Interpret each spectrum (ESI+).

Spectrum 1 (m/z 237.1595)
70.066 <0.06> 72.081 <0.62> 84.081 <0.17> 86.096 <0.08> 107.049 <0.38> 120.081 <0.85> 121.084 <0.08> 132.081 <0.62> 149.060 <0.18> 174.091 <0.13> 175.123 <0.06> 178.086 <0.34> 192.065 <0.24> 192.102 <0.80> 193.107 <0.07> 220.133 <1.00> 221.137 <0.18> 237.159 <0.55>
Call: Tentatively N-(4-aminobutyl)-3-(4-hydroxyphenyl)propanimidic acid, NCCCCNC(=O)CCc1ccc(O)cc1 (C13H20N2O2, [M+H]+). Confidence 0.61. Elutes at 43 s.
Peaks: 237.159 precursor; 220.133 C13H18NO2+; 192.102 C11H14NO2+; 178.086 C10H12NO2+; 175.123 C11H15N2+; 174.091 C11H12NO+; 149.060 C9H9O2+; 132.081 C9H10N+; 120.081 C8H10N+; 107.049 C7H7O+; 86.096 C5H12N+; 84.081 C5H10N+; 72.081 C4H10N+; 70.066 C4H8N+
Ranked candidates for C13H20N2O2 [M+H]+: N-(4-aminobutyl)-3-(4-hydroxyphenyl)propanimidic acid, NCCCCNC(=O)CCc1ccc(O)cc1: 0.61; N-(4-aminobutyl)-3-(2-hydroxyphenyl)propanamide, NCCCCNC(=O)CCc1ccccc1O: 0.05; none of these: 0.34

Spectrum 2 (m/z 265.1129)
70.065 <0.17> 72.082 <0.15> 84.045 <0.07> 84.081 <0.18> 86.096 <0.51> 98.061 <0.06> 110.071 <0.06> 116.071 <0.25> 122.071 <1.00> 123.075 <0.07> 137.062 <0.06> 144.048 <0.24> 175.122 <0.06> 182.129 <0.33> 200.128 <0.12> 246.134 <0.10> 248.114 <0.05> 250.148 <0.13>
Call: Ion formula probably C12H17N4OS+. Confidence 0.88. Elutes at 44 s.
Peaks: 175.122 C11H15N2+; 144.048 C6H10NOS+; 122.071 C6H8N3+; 110.071 C5H8N3+; 98.061 C5H8NO+; 86.096 C5H12N+; 84.081 C5H10N+; 84.045 C4H6NO+; 72.082 C4H10N+; 70.065 C4H8N+

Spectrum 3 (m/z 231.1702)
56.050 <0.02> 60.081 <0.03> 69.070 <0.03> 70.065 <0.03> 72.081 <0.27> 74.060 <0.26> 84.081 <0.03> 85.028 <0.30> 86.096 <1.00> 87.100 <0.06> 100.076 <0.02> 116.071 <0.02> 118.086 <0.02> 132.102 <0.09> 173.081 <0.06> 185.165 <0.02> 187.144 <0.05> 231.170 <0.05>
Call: Tentatively ValylIsoleucine, CCC(C)C(NC(=O)C(N)C(C)C)C(=O)O or a related isomer (C11H22N2O3, [M+H]+). Class: Carboxylic acids and derivatives. Confidence 0.51. Elutes at 44 s.
Peaks: 231.170 precursor; 187.144 C9H19N2O2+; 132.102 C6H14NO2+; 86.096 C5H12N+; 85.028 C4H5O2+; 74.060 C3H8NO+; 72.081 C4H10N+

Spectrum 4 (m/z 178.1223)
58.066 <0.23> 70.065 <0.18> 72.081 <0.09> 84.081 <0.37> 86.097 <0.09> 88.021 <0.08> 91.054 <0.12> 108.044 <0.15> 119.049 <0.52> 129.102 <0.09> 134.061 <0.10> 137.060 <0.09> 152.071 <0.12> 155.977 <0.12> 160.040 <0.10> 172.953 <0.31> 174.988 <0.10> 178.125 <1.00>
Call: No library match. No formula scored well. Precursor loses C3H9N to 119.049. Small ions: 91.054 C7H7+, 86.097 C5H12N+, 84.081 C5H10N+, 72.081 C4H10N+, 70.065 C4H8N+, 58.066 C3H8N+. Often a marker: 91.054 (benzyl or tropylium), 86.097 (leucine or isoleucine immonium), 84.081 (lysine or pipecolate immonium); isomers are possible. Elutes at 46 s.

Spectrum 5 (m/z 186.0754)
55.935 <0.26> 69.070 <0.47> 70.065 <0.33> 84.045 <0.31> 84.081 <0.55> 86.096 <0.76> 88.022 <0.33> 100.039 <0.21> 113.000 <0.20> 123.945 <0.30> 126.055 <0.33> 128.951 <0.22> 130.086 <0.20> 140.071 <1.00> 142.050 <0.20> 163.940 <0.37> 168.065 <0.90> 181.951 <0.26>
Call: C8H12NO4+; most likely C8H11NO4 as [M+H]+. No structure assigned. Confidence 0.81. Elutes at 47 s.
Peaks: 168.065 C8H10NO3+; 142.050 C6H8NO3+; 140.071 C7H10NO2+; 130.086 C6H12NO2+; 126.055 C6H8NO2+; 100.039 C4H6NO2+; 86.096 C5H12N+; 84.081 C5H10N+; 84.045 C4H6NO+; 70.065 C4H8N+; 69.070 C5H9+

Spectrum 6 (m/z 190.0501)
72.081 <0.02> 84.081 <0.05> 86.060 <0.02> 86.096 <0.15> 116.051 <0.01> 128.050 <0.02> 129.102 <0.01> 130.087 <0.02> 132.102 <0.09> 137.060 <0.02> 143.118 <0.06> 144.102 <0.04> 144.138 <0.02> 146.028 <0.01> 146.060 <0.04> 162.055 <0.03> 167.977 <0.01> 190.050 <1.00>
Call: Ion formula probably C10H8NO3+. The call may need more than this one scan. Elutes at 47 s.

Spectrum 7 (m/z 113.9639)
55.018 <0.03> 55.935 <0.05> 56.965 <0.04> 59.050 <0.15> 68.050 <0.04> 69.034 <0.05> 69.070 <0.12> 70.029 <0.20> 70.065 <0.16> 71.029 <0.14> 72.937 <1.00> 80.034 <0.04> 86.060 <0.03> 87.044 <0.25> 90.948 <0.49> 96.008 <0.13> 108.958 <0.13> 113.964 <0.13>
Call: Likely iron adduct ion: FeC2H4NO+. Confidence 0.97. Elutes at 48 s.

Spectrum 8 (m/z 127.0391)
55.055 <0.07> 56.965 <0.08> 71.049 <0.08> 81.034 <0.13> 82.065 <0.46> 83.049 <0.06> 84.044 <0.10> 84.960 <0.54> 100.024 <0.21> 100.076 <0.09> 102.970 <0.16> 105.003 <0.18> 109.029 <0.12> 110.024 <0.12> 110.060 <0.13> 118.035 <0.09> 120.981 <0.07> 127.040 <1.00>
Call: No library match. No formula scored well. Precursor loses H2O to 109.029, CO2 to 83.049, CH2O2 to 81.034. Small ions: 55.055 C4H7+. Elutes at 49 s.

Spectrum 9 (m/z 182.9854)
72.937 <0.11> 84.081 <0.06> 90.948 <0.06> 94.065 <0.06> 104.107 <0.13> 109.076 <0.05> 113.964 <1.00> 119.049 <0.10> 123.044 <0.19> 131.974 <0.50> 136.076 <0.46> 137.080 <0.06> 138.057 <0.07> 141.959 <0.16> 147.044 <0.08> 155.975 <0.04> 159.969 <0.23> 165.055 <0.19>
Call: Likely iron adduct ion: FeC5H7N2O2+. Confidence 0.77. Elutes at 49 s.

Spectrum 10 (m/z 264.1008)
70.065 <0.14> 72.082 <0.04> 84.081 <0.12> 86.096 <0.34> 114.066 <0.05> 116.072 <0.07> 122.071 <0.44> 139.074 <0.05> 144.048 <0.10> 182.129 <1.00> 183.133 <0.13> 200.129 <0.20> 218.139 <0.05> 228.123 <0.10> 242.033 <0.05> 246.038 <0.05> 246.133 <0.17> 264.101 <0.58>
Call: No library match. No formula scored well. Small ions: 86.096 C5H12N+, 84.081 C5H10N+, 70.065 C4H8N+. Often a marker: 86.096 (leucine or isoleucine immonium); isomers are possible. Elutes at 49 s.

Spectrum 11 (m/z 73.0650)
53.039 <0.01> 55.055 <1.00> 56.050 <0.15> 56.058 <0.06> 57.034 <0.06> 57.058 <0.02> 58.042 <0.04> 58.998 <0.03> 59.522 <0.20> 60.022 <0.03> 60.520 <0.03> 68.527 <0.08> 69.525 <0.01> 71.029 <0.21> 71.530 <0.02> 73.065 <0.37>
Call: C4H9O+; most likely C4H8O as [M+H]+. No structure assigned. Confidence 0.99. Elutes at 50 s.
Peaks: 73.065 precursor; 57.034 C3H5O+; 55.055 C4H7+
Ranked candidates for C4H8O [M+H]+: 2-methylpropanal, CC(C)C=O: 0.39; Butanone, CCC(C)=O: 0.11; none of these: 0.50

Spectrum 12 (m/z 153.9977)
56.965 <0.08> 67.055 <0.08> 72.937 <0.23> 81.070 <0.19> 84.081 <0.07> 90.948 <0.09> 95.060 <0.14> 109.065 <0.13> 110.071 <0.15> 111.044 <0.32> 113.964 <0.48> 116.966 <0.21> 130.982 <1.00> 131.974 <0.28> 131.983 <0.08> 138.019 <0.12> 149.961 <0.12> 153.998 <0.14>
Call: Reads as inorganic or metal-containing ion. Confidence 0.80. Elutes at 51 s.

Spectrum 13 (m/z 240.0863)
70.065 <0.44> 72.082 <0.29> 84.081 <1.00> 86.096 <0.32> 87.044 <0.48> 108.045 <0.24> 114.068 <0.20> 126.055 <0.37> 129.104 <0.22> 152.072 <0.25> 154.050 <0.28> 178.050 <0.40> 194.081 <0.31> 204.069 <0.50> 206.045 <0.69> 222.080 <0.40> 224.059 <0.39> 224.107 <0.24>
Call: Ion formula probably C11H14NO5+. Confidence 0.86. Elutes at 51 s.
Peaks: 206.045 C10H8NO4+; 194.081 C10H12NO3+; 178.050 C9H8NO3+; 154.050 C7H8NO3+; 126.055 C6H8NO2+; 108.045 C6H6NO+; 87.044 C4H7O2+; 84.081 C5H10N+; 72.082 C4H10N+; 70.065 C4H8N+

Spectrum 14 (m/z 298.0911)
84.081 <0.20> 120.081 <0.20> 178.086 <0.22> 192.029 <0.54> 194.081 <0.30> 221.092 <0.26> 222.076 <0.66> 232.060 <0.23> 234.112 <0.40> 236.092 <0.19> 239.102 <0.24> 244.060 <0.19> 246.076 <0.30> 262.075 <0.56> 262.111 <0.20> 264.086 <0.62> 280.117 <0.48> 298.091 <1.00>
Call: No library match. No formula scored well. Precursor loses 3 H2O to 244.060. Small ions: 120.081 C8H10N+, 84.081 C5H10N+. Often a marker: 120.081 (phenylalanine immonium), 84.081 (lysine or pipecolate immonium); isomers are possible. Elutes at 51 s.

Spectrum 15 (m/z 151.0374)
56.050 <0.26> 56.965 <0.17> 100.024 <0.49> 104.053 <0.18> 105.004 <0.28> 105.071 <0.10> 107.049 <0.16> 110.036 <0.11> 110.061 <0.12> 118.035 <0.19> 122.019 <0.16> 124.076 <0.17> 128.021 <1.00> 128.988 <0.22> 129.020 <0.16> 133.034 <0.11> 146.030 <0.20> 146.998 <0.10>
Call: Ion formula probably C6H8NaO3+. Another ion of the same compound would help confirm this. Some main peaks are unassigned, so the spectrum may be mixed. Elutes at 52 s.

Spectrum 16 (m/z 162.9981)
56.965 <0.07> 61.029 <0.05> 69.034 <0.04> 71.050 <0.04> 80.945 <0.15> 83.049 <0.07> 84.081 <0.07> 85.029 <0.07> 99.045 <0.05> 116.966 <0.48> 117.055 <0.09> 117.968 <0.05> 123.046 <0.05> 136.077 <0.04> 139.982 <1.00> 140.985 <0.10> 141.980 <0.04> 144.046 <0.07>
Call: Reads as inorganic or metal-containing ion. Confidence 0.80. Elutes at 52 s.

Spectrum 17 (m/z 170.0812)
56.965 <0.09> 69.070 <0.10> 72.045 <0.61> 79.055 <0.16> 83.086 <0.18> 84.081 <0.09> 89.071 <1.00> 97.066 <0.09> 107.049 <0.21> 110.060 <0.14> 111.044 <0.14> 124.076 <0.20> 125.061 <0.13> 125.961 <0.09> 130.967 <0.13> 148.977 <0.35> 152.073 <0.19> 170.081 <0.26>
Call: The ion is C8H12NO3+. Elutes at 54 s.

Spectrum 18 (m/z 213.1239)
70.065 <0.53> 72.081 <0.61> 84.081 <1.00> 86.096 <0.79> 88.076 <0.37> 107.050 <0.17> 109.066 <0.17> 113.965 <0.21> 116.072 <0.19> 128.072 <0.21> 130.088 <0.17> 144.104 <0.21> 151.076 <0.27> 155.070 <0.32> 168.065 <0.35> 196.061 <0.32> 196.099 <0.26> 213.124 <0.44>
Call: C10H17N2O3+; most likely C10H16N2O3 as [M+H]+. No structure assigned. A better scan would help confirm this. Confidence 0.73. Elutes at 54 s.
Peaks: 213.124 precursor; 168.065 C8H10NO3+; 155.070 C8H11O3+; 151.076 C9H11O2+; 116.072 C5H10NO2+; 109.066 C7H9O+; 107.050 C7H7O+; 88.076 C4H10NO+; 86.096 C5H12N+; 84.081 C5H10N+; 72.081 C4H10N+; 70.065 C4H8N+
Ranked candidates for C10H16N2O3 [M+H]+: Pro-Pro, O=C(O)C1CCCN1C(=O)C1CCCN1: 0.17; none of these: 0.83

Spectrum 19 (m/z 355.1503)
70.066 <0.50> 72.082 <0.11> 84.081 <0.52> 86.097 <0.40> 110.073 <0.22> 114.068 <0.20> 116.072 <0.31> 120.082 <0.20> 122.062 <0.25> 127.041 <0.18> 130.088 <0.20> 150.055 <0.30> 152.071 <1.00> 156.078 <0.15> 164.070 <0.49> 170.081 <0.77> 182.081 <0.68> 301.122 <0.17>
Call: Ion formula probably C16H23N2O7+. A better scan would help confirm this. Confidence 0.80. Elutes at 54 s.
Peaks: 182.081 C9H12NO3+; 170.081 C8H12NO3+; 164.070 C9H10NO2+; 152.071 C8H10NO2+; 150.055 C8H8NO2+; 120.082 C8H10N+; 86.097 C5H12N+; 84.081 C5H10N+; 72.082 C4H10N+; 70.066 C4H8N+

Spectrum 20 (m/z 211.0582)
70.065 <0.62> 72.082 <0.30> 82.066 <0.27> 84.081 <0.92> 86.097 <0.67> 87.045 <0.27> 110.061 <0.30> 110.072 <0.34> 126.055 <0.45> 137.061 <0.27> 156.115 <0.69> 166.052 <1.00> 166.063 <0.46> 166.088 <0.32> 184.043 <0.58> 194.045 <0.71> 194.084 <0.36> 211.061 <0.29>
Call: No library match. No formula scored well. Small ions: 87.045 C4H7O2+. Elutes at 55 s.

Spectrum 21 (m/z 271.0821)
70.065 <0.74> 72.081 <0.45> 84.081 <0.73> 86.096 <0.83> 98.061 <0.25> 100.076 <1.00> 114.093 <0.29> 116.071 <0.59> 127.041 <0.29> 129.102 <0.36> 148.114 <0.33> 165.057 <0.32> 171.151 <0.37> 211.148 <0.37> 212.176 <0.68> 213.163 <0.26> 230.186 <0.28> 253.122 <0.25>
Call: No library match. No formula scored well. Small ions: 116.071 C5H10NO2+, 98.061 C5H8NO+, 86.096 C5H12N+, 84.081 C5H10N+, 72.081 C4H10N+, 70.065 C4H8N+. Often a marker: 86.096 (leucine or isoleucine immonium), 84.081 (lysine or pipecolate immonium), 70.065 (proline immonium); isomers are possible. Elutes at 55 s.

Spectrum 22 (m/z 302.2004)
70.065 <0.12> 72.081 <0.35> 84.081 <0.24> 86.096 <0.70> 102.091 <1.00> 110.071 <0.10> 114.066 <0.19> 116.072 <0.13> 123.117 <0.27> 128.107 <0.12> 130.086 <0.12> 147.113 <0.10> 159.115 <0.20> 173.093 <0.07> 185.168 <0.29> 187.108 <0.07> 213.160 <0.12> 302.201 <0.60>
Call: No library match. No formula scored well. Small ions: 123.117 C9H15+, 86.096 C5H12N+, 84.081 C5H10N+, 72.081 C4H10N+, 70.065 C4H8N+. Often a marker: 86.096 (leucine or isoleucine immonium), 84.081 (lysine or pipecolate immonium); isomers are possible. Elutes at 56 s.

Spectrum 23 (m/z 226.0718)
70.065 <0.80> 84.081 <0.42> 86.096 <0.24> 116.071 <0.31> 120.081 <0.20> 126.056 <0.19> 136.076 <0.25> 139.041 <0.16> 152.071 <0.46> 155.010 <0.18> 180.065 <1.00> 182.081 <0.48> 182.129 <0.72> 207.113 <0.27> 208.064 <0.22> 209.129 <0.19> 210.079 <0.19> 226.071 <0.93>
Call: C10H12NO5+; most likely C10H11NO5 as [M+H]+. No structure assigned. Elutes at 57 s.

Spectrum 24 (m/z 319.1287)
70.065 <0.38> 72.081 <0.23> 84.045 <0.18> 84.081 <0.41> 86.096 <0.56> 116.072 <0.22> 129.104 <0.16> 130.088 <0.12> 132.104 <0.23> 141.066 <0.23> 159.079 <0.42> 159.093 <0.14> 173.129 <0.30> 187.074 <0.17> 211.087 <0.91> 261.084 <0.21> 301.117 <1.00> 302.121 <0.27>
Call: Reads as metal adduct ion. Confidence 0.55. Elutes at 58 s.

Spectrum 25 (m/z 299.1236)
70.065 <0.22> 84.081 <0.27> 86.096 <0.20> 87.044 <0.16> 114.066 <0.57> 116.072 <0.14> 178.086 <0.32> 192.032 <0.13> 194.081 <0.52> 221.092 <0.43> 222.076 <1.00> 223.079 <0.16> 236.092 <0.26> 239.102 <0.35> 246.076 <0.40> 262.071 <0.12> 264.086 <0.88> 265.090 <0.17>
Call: Ion formula probably C13H19N2O6+. Confidence 0.74. Elutes at 58 s.
Peaks: 264.086 C13H14NO5+; 246.076 C13H12NO4+; 239.102 C11H15N2O4+; 236.092 C12H14NO4+; 222.076 C11H12NO4+; 221.092 C11H13N2O3+; 194.081 C10H12NO3+; 178.086 C10H12NO2+; 87.044 C4H7O2+; 86.096 C5H12N+; 84.081 C5H10N+; 70.065 C4H8N+
Ranked candidates for C13H15NO6 [M+NH4]+: O=C(O)CCc1cc(O)c2n(c1=O)C(C(=O)O)CCC2: 0.16; none of these: 0.84

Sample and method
Sample origin: Mus musculus
MS platform: Q-Exactive
Preparation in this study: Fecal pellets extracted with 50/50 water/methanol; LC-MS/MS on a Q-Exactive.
Setting: On counter
Material: feces
Time: collection 1
Dose: 4 weeks
Treatment: room air control
Genotype: LDLR knockout
Latitude and longitude as deposited: 32.84 N, 117.26 W
Cage: 12
Medium: high-fat diet
Extract: 50/50 water/methanol
Data set: Mouse Fecal Metabolites
